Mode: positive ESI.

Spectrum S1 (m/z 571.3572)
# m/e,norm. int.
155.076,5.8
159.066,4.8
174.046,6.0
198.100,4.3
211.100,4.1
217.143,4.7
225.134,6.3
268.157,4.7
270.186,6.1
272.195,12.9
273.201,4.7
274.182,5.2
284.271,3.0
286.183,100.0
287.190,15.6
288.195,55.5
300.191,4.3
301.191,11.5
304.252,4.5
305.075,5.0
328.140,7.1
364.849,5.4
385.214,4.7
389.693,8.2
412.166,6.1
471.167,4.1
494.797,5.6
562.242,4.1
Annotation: Ion C36H47N2O4+, likely [2M+H]+ of C18H23NO2; structure open. This ion alone may not settle the call. Estimated probability 0.77. RT = 262 s.
Annotated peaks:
- m/z 301.191 C18H25N2O2+
- m/z 288.195 C18H26NO2+
- m/z 286.183 C18H24NO2+
- m/z 274.182 C17H24NO2+
- m/z 270.186 C18H24NO+
- m/z 217.143 C11H21O4+
- m/z 159.066 C7H11O4+

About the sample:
Organism or sample type: Pseudomonas aeruginosa
Instrument: microTOF LC
Preparation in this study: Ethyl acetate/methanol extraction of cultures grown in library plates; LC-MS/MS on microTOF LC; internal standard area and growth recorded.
Strain: PA14
Extract: ethyl acetate/methanol
Genotype: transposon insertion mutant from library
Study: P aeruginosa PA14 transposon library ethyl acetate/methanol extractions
Keywords: proteomics
